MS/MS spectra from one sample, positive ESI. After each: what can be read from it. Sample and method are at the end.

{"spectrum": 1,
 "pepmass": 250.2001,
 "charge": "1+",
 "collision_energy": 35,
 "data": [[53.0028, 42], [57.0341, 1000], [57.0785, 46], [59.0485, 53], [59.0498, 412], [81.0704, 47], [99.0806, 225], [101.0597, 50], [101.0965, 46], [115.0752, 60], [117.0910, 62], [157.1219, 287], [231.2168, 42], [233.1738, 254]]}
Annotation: Likely formula C12H24O4 ([M+NH4]+, ion C12H28NO4+). Estimated probability 0.84. RT = 221 s.
Peak assignments: m/z 53.0028 C3HO+ | m/z 57.0341 C3H5O+ | m/z 59.0485 C3H7O+ | m/z 59.0498 C3H7O+ | m/z 81.0704 C6H9+ | m/z 99.0806 C6H11O+ | m/z 101.0597 C5H9O2+ | m/z 101.0965 C6H13O+ | m/z 115.0752 C6H11O2+ | m/z 117.0910 C6H13O2+ | m/z 157.1219 C9H17O2+ (C3H11NO2 lost) | m/z 233.1738 C12H25O4+ (NH3 lost)

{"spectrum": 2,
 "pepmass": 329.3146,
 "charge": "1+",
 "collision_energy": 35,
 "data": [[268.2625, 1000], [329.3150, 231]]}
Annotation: [M+H]+ of C19H40N2O2; probably N,N-dimethyl-3-(tetradecanoylamino)propan-1-amine oxide, CCCCCCCCCCCCCC(=O)NCCC[N+](C)(C)[O-] or a near isomer. Estimated probability 0.78. RT = 223 s.
Peak assignments: m/z 268.2625 C17H34NO+ (C2H7NO lost) | m/z 329.3150 precursor
Ranked candidates for C19H40N2O2 [M+H]+: N,N-dimethyl-3-(tetradecanoylamino)propan-1-amine oxide, CCCCCCCCCCCCCC(=O)NCCC[N+](C)(C)[O-], p=78% | none of these, p=22%

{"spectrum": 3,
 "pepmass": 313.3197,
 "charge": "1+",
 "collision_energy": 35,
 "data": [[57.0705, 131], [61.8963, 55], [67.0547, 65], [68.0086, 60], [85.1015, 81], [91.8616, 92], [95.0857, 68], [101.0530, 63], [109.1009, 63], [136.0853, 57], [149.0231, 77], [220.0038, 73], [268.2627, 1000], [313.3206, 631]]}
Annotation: Likely formula C19H40N2O ([M+H]+, ion C19H41N2O+). Estimated probability 0.82. RT = 213 s.
Peak assignments: m/z 57.0705 C4H9+ | m/z 67.0547 C5H7+ | m/z 85.1015 C6H13+ | m/z 95.0857 C7H11+ | m/z 109.1009 C8H13+ | m/z 268.2627 C17H34NO+ (C2H7N lost) | m/z 313.3206 precursor
Ranked candidates for C19H40N2O [M+H]+: N-[3-(dimethylamino)propyl]tetradecanamide, CCCCCCCCCCCCCC(=O)NCCCN(C)C, p=13% | none of these, p=87%

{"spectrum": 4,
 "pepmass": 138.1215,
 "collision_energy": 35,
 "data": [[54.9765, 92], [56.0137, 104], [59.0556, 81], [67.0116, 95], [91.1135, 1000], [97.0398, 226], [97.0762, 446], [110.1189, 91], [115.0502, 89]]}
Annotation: No confident match or formula. The spectrum may be mixed. RT = 203 s

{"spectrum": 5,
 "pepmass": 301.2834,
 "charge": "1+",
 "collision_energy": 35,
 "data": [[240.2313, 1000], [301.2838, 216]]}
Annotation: [M+H]+ of C17H36N2O2; probably lauramidopropyl dimethylamine oxide, CCCCCCCCCCCC(=O)NCCC[N+](C)(C)[O-] or a near isomer. Class: Fatty Acyls. Estimated probability 0.77. RT = 208 s.
Peak assignments: m/z 240.2313 C15H30NO+ (C2H7NO lost) | m/z 301.2838 precursor
Ranked candidates for C17H36N2O2 [M+H]+: lauramidopropyl dimethylamine oxide, CCCCCCCCCCCC(=O)NCCC[N+](C)(C)[O-], p=77% | none of these, p=23%

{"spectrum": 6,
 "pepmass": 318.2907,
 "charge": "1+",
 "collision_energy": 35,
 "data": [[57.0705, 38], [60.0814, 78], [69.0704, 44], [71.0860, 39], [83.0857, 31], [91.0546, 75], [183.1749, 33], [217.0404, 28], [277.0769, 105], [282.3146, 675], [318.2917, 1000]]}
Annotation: Losses from the precursor: HCl to 282.3146. Candidate ion formulas, none certain: C19H41ClN+ 0.10. RT = 204 s

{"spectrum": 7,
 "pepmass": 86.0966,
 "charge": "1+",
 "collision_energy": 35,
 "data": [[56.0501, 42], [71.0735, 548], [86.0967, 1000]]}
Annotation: Ion formula probably C5H12N+. Estimated probability 0.84. RT = 225 s.
Peak assignments: m/z 56.0501 C3H6N+ (C2H6 lost) | m/z 86.0967 precursor
Ranked candidates: n,n,n-trimethylethenaminium, C=C[N+](C)(C)C as [M]+, p=17% | diethyl(methanidylidene)azanium, [CH-]=[N+](CC)CC as [M+H]+, p=7% | N-ethenyl-N-methylethanamine, C=CN(C)CC as [M+H]+, p=3% | none of these, p=73%

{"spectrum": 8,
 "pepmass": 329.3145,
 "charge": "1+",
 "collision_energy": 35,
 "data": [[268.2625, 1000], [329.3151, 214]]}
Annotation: Tentatively N,N-dimethyl-3-(tetradecanoylamino)propan-1-amine oxide, CCCCCCCCCCCCCC(=O)NCCC[N+](C)(C)[O-] or a related isomer (C19H40N2O2, [M+H]+). Class: Fatty Acyls. Estimated probability 0.58. RT = 201 s.
Peak assignments: m/z 268.2625 C17H34NO+ (C2H7NO lost) | m/z 329.3151 precursor
Ranked candidates for C19H40N2O2 [M+H]+: N,N-dimethyl-3-(tetradecanoylamino)propan-1-amine oxide, CCCCCCCCCCCCCC(=O)NCCC[N+](C)(C)[O-], p=58% | none of these, p=42%

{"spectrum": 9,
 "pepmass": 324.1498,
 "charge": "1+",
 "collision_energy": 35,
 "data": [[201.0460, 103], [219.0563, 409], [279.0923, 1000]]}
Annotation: Ion formula probably C20H23NOP+. Estimated probability 0.59. RT = 199 s.
Peak assignments: m/z 201.0460 C12H10OP+ | m/z 279.0923 C18H16OP+ (C2H7N lost)

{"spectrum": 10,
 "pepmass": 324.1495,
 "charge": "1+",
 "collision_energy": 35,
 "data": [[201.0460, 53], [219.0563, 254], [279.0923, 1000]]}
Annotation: Ion formula probably C20H23NOP+. Estimated probability 0.59. RT = 212 s.
Peak assignments: m/z 201.0460 C12H10OP+ | m/z 279.0923 C18H16OP+ (C2H7N lost)

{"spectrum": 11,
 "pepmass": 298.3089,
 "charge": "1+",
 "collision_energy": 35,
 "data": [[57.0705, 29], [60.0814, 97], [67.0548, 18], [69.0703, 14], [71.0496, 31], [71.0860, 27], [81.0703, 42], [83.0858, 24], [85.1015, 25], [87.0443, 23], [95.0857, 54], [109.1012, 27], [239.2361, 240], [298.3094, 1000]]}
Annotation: Likely formula C19H40NO ([M]+, ion C19H40NO+). Estimated probability 0.76. RT = 198 s.
Peak assignments: m/z 57.0705 C4H9+ | m/z 60.0814 C3H10N+ | m/z 67.0548 C5H7+ | m/z 69.0703 C5H9+ | m/z 71.0496 C4H7O+ | m/z 71.0860 C5H11+ | m/z 81.0703 C6H9+ | m/z 83.0858 C6H11+ | m/z 85.1015 C6H13+ | m/z 95.0857 C7H11+ | m/z 109.1012 C8H13+ | m/z 239.2361 C16H31O+ (C3H9N lost) | m/z 298.3094 precursor
Ranked candidates for C19H40NO [M]+: CCCCCCCCCCCCC(=O)CCC[N+](C)(C)C (in silico), p=15% | trimethyl(5-oxohexadecyl)azanium, CCCCCCCCCCCC(=O)CCCC[N+](C)(C)C, p=5% | none of these, p=80%

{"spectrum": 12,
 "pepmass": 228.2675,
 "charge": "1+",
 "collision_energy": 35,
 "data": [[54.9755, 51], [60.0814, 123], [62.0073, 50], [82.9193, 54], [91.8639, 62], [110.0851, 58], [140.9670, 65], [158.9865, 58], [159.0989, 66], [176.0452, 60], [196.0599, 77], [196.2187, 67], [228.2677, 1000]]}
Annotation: Ion formula probably C15H34N+. RT = 206 s

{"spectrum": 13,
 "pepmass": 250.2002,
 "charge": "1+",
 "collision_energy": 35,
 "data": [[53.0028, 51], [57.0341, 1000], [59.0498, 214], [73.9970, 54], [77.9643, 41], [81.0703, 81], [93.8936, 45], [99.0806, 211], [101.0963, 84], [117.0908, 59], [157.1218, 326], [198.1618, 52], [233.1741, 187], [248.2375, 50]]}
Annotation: Likely formula C12H24O4 ([M+NH4]+, ion C12H28NO4+). Estimated probability 0.85. RT = 198 s.
Peak assignments: m/z 53.0028 C3HO+ | m/z 57.0341 C3H5O+ | m/z 59.0498 C3H7O+ | m/z 81.0703 C6H9+ | m/z 99.0806 C6H11O+ | m/z 101.0963 C6H13O+ | m/z 117.0908 C6H13O2+ | m/z 157.1218 C9H17O2+ (C3H11NO2 lost) | m/z 233.1741 C12H25O4+ (NH3 lost)

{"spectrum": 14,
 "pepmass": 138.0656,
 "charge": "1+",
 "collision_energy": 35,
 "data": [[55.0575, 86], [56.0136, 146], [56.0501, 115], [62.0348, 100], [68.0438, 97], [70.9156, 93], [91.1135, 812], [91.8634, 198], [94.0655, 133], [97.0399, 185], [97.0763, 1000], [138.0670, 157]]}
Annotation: No annotation. RT = 220 s

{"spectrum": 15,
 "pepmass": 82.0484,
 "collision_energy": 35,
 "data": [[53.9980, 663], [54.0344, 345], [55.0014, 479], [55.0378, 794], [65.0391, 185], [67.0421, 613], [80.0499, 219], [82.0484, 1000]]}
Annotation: Losses from the precursor: HCN to 55.0378. The spectrum may be mixed. RT = 215 s

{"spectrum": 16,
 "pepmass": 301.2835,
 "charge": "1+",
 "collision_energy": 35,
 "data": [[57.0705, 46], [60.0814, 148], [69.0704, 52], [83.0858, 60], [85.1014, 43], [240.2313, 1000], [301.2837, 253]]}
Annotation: [M+H]+ of C17H36N2O2; probably lauramidopropyl dimethylamine oxide, CCCCCCCCCCCC(=O)NCCC[N+](C)(C)[O-] or a near isomer. Estimated probability 0.75. RT = 196 s.
Peak assignments: m/z 57.0705 C4H9+ | m/z 60.0814 C3H10N+ | m/z 69.0704 C5H9+ | m/z 83.0858 C6H11+ | m/z 85.1014 C6H13+ | m/z 240.2313 C15H30NO+ (C2H7NO lost) | m/z 301.2837 precursor
Ranked candidates for C17H36N2O2 [M+H]+: lauramidopropyl dimethylamine oxide, CCCCCCCCCCCC(=O)NCCC[N+](C)(C)[O-], p=75% | none of these, p=25%

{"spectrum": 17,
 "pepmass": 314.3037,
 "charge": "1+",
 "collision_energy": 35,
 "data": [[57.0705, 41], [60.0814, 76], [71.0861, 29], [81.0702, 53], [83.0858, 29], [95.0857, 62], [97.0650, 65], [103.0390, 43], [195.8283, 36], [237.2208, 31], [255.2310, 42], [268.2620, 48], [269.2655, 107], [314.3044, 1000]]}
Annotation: Losses from the precursor: C2H6O to 268.2620, C3H9N to 255.2310. RT = 215 s

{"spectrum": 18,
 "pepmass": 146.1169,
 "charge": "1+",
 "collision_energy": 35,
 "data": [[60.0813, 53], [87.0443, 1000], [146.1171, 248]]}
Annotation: Tentatively Acetylcholine, CC(=O)OCC[N+](C)(C)C (C7H16NO2, [M]+). Estimated probability 0.52. RT = 220 s.
Peak assignments: m/z 60.0813 C3H10N+ (C4H6O2 lost) | m/z 87.0443 C4H7O2+ (C3H9N lost) | m/z 146.1171 precursor
Ranked candidates for C7H16NO2 [M]+: Acetylcholine, CC(=O)OCC[N+](C)(C)C, p=52% | Deoxycarnitine, C[N+](C)(C)CCCC(=O)O, p=5% | none of these, p=43%

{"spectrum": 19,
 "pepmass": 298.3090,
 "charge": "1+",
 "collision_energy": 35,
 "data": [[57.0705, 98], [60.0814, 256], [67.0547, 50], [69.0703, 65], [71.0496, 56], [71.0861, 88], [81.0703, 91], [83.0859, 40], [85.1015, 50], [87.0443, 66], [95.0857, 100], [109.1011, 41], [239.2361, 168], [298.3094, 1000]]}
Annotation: Likely formula C19H40NO ([M]+, ion C19H40NO+). Estimated probability 0.75. RT = 222 s.
Peak assignments: m/z 57.0705 C4H9+ | m/z 60.0814 C3H10N+ | m/z 67.0547 C5H7+ | m/z 69.0703 C5H9+ | m/z 71.0496 C4H7O+ | m/z 71.0861 C5H11+ | m/z 81.0703 C6H9+ | m/z 83.0859 C6H11+ | m/z 85.1015 C6H13+ | m/z 95.0857 C7H11+ | m/z 109.1011 C8H13+ | m/z 239.2361 C16H31O+ (C3H9N lost) | m/z 298.3094 precursor
Ranked candidates for C19H40NO [M]+: CCCCCCCCCCCCC(=O)CCC[N+](C)(C)C (in silico), p=15% | trimethyl(5-oxohexadecyl)azanium, CCCCCCCCCCCC(=O)CCCC[N+](C)(C)C, p=5% | none of these, p=80%

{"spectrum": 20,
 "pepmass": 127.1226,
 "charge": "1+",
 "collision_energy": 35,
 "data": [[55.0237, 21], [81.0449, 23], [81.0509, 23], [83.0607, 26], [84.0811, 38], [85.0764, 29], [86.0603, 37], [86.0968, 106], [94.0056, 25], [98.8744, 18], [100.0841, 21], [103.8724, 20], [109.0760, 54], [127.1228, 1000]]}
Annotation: Ion formula probably C7H15N2+. RT = 200 s

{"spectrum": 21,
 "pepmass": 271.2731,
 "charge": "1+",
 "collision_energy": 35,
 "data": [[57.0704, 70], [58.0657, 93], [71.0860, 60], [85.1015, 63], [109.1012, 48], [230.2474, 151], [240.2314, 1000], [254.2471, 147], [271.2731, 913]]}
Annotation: Tentatively N-[3-(methylamino)propyl]dodecanamide, CCCCCCCCCCCC(=O)NCCCNC or a related isomer (C16H34N2O, [M+H]+). Estimated probability 0.63. RT = 209 s.
Peak assignments: m/z 57.0704 C4H9+ | m/z 58.0657 C3H8N+ | m/z 71.0860 C5H11+ | m/z 85.1015 C6H13+ | m/z 109.1012 C8H13+ | m/z 230.2474 C14H32NO+ (C2H3N lost) | m/z 240.2314 C15H30NO+ (CH5N lost) | m/z 254.2471 C16H32NO+ (NH3 lost) | m/z 271.2731 precursor
Ranked candidates for C16H34N2O [M+H]+: N-[3-(methylamino)propyl]dodecanamide, CCCCCCCCCCCC(=O)NCCCNC, p=63% | none of these, p=37%

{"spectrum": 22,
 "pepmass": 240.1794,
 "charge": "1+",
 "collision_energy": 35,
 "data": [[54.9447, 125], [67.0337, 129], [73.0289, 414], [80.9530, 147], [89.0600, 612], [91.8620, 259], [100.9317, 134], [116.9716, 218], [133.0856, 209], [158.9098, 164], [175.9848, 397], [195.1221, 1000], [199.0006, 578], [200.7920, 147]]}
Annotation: Ion formula probably C10H26NO5+. The call may need more than this one scan. Some main peaks are unassigned, so the spectrum may be mixed. RT = 204 s

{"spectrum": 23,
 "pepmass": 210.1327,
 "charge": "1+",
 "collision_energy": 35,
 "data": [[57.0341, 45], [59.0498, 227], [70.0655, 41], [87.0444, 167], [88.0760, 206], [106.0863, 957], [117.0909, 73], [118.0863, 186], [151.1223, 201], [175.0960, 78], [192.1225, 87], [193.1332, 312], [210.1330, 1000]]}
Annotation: Tentatively bis-tris, OCCN(CCO)C(CO)(CO)CO or a related isomer (C8H19NO5, [M+H]+). Estimated probability 0.57. RT = 225 s.
Peak assignments: m/z 57.0341 C3H5O+ | m/z 59.0498 C3H7O+ | m/z 70.0655 C4H8N+ | m/z 87.0444 C4H7O2+ | m/z 88.0760 C4H10NO+ | m/z 106.0863 C4H12NO2+ | m/z 117.0909 C6H13O2+ (C2H7NO3 lost) | m/z 118.0863 C5H12NO2+ (C3H8O3 lost) | m/z 175.0960 C8H15O4+ (H2O + NH3 lost) | m/z 192.1225 C8H18NO4+ (H2O lost) | m/z 210.1330 precursor
Ranked candidates for C8H19NO5 [M+H]+: bis-tris, OCCN(CCO)C(CO)(CO)CO, p=29% | none of these, p=71%

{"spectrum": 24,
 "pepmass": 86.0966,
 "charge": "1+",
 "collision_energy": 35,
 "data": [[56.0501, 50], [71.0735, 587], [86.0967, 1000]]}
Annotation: Ion formula probably C5H12N+. Estimated probability 0.84. RT = 214 s.
Peak assignments: m/z 56.0501 C3H6N+ (C2H6 lost) | m/z 86.0967 precursor
Ranked candidates: n,n,n-trimethylethenaminium, C=C[N+](C)(C)C as [M]+, p=17% | diethyl(methanidylidene)azanium, [CH-]=[N+](CC)CC as [M+H]+, p=7% | N-ethenyl-N-methylethanamine, C=CN(C)CC as [M+H]+, p=3% | none of these, p=73%

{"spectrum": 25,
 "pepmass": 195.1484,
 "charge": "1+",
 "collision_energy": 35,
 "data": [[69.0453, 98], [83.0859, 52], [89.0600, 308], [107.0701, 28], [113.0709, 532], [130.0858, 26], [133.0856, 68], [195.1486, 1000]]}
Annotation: Unassigned. RT = 219 s

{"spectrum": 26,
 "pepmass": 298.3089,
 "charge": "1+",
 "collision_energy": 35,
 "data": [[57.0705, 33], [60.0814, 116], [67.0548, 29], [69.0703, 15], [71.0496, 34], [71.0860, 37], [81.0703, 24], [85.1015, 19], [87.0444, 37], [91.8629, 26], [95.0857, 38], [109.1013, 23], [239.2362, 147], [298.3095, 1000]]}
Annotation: Likely formula C19H40NO ([M]+, ion C19H40NO+). Estimated probability 0.75. RT = 211 s.
Peak assignments: m/z 57.0705 C4H9+ | m/z 60.0814 C3H10N+ | m/z 67.0548 C5H7+ | m/z 69.0703 C5H9+ | m/z 71.0496 C4H7O+ | m/z 71.0860 C5H11+ | m/z 81.0703 C6H9+ | m/z 85.1015 C6H13+ | m/z 95.0857 C7H11+ | m/z 109.1013 C8H13+ | m/z 239.2362 C16H31O+ (C3H9N lost) | m/z 298.3095 precursor
Ranked candidates for C19H40NO [M]+: CCCCCCCCCCCCC(=O)CCC[N+](C)(C)C (in silico), p=15% | trimethyl(5-oxohexadecyl)azanium, CCCCCCCCCCCC(=O)CCCC[N+](C)(C)C, p=5% | none of these, p=80%

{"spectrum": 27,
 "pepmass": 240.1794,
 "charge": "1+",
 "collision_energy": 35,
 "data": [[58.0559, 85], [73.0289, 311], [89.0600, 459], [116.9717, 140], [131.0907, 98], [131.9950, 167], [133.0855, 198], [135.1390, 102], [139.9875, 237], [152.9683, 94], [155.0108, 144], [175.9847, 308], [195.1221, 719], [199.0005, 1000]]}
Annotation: Ion formula C10H26NO5+; adduct and structure open. This scan alone may not settle the call. Some main peaks are unassigned, so the spectrum may be mixed. RT = 228 s

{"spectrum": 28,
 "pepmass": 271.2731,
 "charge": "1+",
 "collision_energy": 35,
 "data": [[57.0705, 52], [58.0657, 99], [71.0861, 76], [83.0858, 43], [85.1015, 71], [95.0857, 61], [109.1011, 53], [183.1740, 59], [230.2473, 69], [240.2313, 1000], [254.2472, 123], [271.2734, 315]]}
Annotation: Tentatively N-[3-(methylamino)propyl]dodecanamide, CCCCCCCCCCCC(=O)NCCCNC or a related isomer (C16H34N2O, [M+H]+). Estimated probability 0.62. RT = 220 s.
Peak assignments: m/z 57.0705 C4H9+ | m/z 58.0657 C3H8N+ | m/z 71.0861 C5H11+ | m/z 83.0858 C6H11+ | m/z 85.1015 C6H13+ | m/z 95.0857 C7H11+ | m/z 109.1011 C8H13+ | m/z 183.1740 C12H23O+ (C4H12N2 lost) | m/z 230.2473 C14H32NO+ (C2H3N lost) | m/z 240.2313 C15H30NO+ (CH5N lost) | m/z 254.2472 C16H32NO+ (NH3 lost) | m/z 271.2734 precursor
Ranked candidates for C16H34N2O [M+H]+: N-[3-(methylamino)propyl]dodecanamide, CCCCCCCCCCCC(=O)NCCCNC, p=62% | none of these, p=38%

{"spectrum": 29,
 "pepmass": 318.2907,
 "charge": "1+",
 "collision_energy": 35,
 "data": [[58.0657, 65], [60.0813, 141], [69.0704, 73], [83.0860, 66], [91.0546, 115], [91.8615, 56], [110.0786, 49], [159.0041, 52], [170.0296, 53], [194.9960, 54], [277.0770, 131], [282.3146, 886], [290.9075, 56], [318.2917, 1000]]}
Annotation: Losses from the precursor: HCl to 282.3146. Candidate ion formulas, none certain: C19H41ClN+ 0.13. RT = 216 s

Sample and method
Acquired on: Thermo Q Exactive Orbitrap
Study design: Metabolite changes in the tectum of Xenopus laevis frogs were profiled after optic nerve crush injury, compared with sham surgery and uninjured controls. Tecta were collected 12 and 27 days after injury, with 3 tecta pooled per sample.
Sample metadata: method: HILIC, positive ion mode; run type: blank
Data set: Metabolomic analysis of Axon Regeneration in Xenopus laevis Tectum
